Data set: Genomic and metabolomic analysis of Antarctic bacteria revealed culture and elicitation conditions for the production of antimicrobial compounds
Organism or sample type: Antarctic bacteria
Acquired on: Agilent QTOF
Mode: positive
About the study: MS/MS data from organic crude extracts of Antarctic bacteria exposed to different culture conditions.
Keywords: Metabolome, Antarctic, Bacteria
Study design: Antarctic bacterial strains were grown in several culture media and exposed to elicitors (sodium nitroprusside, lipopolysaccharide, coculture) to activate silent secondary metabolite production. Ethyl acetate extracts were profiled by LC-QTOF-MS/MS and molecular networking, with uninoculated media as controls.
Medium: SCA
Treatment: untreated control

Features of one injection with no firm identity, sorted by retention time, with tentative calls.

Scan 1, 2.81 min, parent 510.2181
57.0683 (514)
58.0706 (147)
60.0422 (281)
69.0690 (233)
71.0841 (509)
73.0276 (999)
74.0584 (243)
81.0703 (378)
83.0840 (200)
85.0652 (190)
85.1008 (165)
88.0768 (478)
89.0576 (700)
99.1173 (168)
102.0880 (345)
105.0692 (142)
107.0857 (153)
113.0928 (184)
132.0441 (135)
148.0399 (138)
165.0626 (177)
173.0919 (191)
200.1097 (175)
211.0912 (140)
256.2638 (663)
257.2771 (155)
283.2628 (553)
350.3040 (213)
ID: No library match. Formula: undetermined. Low-mass fragments fit 107.0857 C8H11+, 99.1173 C7H15+, 88.0768 C4H10NO+, 85.1008 C6H13+, 83.0840 C6H11+, 81.0703 C6H9+, 74.0584 C3H8NO+, 73.0276 C3H5O2+, 71.0841 C5H11+, 69.0690 C5H9+, 57.0683 C4H9+.

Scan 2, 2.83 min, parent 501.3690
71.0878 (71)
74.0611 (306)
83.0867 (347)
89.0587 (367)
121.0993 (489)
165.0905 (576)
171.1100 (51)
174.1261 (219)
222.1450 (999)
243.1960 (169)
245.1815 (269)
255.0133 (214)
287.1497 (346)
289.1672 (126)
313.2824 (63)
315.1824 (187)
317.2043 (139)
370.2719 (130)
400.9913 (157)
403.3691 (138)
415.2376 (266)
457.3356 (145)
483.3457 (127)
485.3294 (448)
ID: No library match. Formula: undetermined. Low-mass fragments fit 89.0587 C4H9O2+, 83.0867 C6H11+, 74.0611 C3H8NO+. Possible markers: 89.0587 (polyethylene glycol unit).

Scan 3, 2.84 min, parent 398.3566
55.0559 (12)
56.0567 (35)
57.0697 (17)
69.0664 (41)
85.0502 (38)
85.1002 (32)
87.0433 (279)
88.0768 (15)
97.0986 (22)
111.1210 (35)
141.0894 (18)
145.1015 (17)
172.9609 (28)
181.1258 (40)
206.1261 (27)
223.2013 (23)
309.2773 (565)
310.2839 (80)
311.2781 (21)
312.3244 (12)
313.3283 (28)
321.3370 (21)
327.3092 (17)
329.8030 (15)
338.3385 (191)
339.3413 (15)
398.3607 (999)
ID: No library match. Formula: undetermined. Precursor loses C2H4O2 to 338.3385. Low-mass fragments fit 87.0433 C4H7O2+, 85.1002 C6H13+.

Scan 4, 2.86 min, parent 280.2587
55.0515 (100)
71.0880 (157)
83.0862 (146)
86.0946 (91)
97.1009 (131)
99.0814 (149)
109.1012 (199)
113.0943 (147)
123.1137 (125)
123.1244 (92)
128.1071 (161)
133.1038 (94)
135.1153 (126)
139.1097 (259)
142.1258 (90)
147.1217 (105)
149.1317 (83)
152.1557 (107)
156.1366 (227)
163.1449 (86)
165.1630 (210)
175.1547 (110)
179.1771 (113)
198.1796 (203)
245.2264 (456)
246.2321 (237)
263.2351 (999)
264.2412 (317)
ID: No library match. Formula: undetermined. Low-mass fragments fit 86.0946 C5H12N+.

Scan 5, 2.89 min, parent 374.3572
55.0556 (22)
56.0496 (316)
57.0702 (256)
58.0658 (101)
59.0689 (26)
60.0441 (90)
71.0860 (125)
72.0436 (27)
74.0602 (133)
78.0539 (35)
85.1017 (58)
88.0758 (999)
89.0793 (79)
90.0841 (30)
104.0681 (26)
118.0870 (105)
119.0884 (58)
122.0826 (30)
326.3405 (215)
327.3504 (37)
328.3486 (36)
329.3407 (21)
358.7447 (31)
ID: Ion formula probably C22H48NO3+. A better scan would help confirm this. Confidence 0.82.
Structure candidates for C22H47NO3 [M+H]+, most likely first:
- N,N-bis(2-hydroxyethyl)octadecan-1-amine oxide, CCCCCCCCCCCCCCCCCC[N+]([O-])(CCO)CCO (0.42)
- something else (0.58)
Fragment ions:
- 326.3405: C21H44NO+
- 118.0870: C5H12NO2+
- 88.0758: C4H10NO+
- 85.1017: C6H13+
- 74.0602: C3H8NO+
- 71.0860: C5H11+
- 60.0441: C2H6NO+
- 58.0658: C3H8N+
- 57.0702: C4H9+
- 56.0496: C3H6N+

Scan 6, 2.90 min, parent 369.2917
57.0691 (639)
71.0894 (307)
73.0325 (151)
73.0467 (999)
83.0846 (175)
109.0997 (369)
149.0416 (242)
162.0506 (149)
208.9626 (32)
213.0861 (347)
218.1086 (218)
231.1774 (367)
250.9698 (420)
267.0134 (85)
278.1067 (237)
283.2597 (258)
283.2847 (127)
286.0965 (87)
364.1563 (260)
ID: Reads as siloxane background ion. A better scan would help confirm this. Confidence 0.93.

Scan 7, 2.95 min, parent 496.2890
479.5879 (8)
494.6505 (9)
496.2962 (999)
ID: Ion formula probably C28H44NNaO3P+. This ion alone may not settle the call.

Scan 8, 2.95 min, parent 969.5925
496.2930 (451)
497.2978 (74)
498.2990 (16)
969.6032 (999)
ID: Ion formula probably C56H88N2NaO6P2+. This ion alone may not settle the call. Confidence 0.73.

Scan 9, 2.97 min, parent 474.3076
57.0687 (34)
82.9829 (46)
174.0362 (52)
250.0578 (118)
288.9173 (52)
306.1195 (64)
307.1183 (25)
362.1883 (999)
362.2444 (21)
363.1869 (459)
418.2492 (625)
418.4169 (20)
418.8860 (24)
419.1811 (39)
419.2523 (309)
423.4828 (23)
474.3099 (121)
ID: Ion formula probably C28H45NO3P+. A better scan would help confirm this. Confidence 0.78.
Structure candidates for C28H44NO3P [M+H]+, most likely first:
- CC(C)(C)c1ccc(OP(N)(=O)Oc2ccc(C(C)(C)C)cc2C(C)(C)C)c(C(C)(C)C)c1 (in silico) (0.13)
- something else (0.87)
Fragment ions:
- 474.3099: precursor
- 418.2492: C24H37NO3P+
- 362.1883: C20H29NO3P+

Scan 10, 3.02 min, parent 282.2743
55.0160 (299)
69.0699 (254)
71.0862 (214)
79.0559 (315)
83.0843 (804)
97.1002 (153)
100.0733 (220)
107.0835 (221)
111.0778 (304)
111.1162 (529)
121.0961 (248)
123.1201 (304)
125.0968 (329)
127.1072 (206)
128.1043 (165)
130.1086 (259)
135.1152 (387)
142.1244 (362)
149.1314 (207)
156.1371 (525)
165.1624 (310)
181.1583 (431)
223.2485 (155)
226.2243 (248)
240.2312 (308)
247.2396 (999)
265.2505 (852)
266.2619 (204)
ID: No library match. Formula: undetermined. Low-mass fragments fit 71.0862 C5H11+, 69.0699 C5H9+, 55.0160 C3H3O+.

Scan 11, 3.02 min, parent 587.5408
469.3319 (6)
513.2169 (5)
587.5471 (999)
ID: Ion formula probably C36H72N2NaO2+. This ion alone may not settle the call.

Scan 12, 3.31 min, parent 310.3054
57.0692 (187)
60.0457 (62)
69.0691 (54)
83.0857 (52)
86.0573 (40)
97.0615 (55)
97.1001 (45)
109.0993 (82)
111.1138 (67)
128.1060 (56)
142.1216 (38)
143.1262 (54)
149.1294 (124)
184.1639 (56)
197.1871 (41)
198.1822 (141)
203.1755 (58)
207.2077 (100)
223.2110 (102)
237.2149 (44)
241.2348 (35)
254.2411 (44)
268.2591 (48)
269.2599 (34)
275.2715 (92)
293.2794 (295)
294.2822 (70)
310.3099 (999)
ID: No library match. Formula: undetermined. Precursor loses NH3 to 293.2794, C3H6 to 268.2591, C4H8 to 254.2411. Low-mass fragments fit 97.1001 C7H13+, 83.0857 C6H11+, 69.0691 C5H9+, 60.0457 C2H6NO+, 57.0692 C4H9+.

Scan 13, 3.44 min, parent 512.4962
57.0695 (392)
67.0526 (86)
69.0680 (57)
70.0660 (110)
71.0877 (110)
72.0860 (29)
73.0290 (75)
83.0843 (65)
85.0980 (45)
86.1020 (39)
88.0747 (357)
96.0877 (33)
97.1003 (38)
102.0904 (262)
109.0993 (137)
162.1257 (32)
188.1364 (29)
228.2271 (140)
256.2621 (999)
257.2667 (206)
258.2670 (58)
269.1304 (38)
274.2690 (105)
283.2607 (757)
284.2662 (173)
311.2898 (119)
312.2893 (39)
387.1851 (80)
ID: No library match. Formula: undetermined. Low-mass fragments fit 88.0747 C4H10NO+, 83.0843 C6H11+, 73.0290 C3H5O2+, 70.0660 C4H8N+, 57.0695 C4H9+.

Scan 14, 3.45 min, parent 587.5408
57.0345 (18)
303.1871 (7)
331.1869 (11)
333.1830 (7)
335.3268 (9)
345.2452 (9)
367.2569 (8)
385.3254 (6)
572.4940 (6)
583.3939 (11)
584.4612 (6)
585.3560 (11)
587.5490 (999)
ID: Ion formula probably C36H72N2NaO2+. This ion alone may not settle the call.

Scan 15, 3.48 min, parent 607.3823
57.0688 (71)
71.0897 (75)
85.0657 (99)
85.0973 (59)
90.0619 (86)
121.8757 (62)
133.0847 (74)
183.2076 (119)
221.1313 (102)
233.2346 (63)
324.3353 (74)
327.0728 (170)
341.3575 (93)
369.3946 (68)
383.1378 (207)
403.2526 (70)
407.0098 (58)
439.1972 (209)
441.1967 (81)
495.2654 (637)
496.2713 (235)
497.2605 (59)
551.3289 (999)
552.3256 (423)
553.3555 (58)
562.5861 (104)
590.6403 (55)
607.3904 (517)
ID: C38H56O4P+; most likely C38H55O4P as [M+H]+. No structure assigned. A better scan would help confirm this. Confidence 0.71.
Structure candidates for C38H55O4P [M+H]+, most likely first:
- CC(C)(C)c1ccc(OP(=O)(Oc2ccc(C(C)(C)C)cc2C(C)(C)C)Oc2ccc(C(C)(C)C)cc2C(C)(C)C)cc1 (in silico) (0.14)
- something else (0.86)
Fragment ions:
- 607.3904: precursor
- 551.3289: C34H48O4P+
- 495.2654: C30H40O4P+
- 383.1378: C22H24O4P+
- 85.0657: C5H9O+
- 57.0688: C4H9+

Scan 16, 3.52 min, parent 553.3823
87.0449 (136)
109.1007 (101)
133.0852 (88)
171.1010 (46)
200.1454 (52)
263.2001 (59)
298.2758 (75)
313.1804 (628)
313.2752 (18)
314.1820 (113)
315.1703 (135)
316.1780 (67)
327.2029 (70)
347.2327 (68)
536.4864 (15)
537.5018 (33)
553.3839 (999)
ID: Tentatively vitamin e succinate, Cc1c(C)c2c(c(C)c1OC(=O)CCC(=O)O)CCC(C)(CCCC(C)CCCC(C)CCCC(C)C)O2 or a related isomer (C33H54O5, [M+Na]+). A better scan would help confirm this. Confidence 0.63.
Structure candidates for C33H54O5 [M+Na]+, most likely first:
- vitamin e succinate, Cc1c(C)c2c(c(C)c1OC(=O)CCC(=O)O)CCC(C)(CCCC(C)CCCC(C)CCCC(C)C)O2 (0.63)
- something else (0.37)
Fragment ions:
- 553.3839: precursor
- 347.2327: C23H32NaO+
- 313.1804: C20H25O3+
- 263.2001: C17H27O2+
- 171.1010: C9H15O3+
- 109.1007: C8H13+
- 87.0449: C4H7O2+

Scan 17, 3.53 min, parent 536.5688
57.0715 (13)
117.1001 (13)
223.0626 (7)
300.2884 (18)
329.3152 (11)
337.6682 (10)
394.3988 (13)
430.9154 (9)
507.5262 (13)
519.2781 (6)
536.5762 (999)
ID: Ion formula probably C36H74NO+. A better scan would help confirm this.

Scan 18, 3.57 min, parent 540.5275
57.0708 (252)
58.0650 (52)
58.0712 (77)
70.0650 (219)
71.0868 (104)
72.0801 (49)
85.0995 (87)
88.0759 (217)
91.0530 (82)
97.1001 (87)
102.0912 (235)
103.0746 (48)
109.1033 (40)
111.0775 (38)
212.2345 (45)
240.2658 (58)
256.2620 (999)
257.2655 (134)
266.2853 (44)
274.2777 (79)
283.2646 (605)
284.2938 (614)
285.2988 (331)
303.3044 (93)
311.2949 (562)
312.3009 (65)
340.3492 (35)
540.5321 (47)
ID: Ion formula probably C34H70NO3+. A better scan would help confirm this. Confidence 0.87.
Fragment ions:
- 540.5321: precursor
- 311.2949: C20H39O2+
- 284.2938: C18H38NO+
- 283.2646: C18H35O2+
- 266.2853: C18H36N+
- 256.2620: C16H34NO+
- 240.2658: C16H34N+
- 212.2345: C14H30N+
- 103.0746: C5H11O2+
- 102.0912: C5H12NO+
- 97.1001: C7H13+
- 91.0530: C7H7+
- 88.0759: C4H10NO+
- 85.0995: C6H13+
- 72.0801: C4H10N+
- 71.0868: C5H11+
- 70.0650: C4H8N+
- 58.0650: C3H8N+
- 57.0708: C4H9+

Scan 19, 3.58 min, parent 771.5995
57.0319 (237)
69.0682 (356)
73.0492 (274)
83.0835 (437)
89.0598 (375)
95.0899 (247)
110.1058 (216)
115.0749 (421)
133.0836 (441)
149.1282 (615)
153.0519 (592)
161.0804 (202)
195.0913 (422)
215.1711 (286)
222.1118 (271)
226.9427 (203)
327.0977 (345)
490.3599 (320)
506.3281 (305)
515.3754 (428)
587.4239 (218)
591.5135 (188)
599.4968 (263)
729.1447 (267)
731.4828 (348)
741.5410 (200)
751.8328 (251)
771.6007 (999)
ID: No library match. Formula: undetermined. Low-mass fragments fit 89.0598 C4H9O2+, 69.0682 C5H9+, 57.0319 C3H5O+. Possible markers: 89.0598 (polyethylene glycol unit).
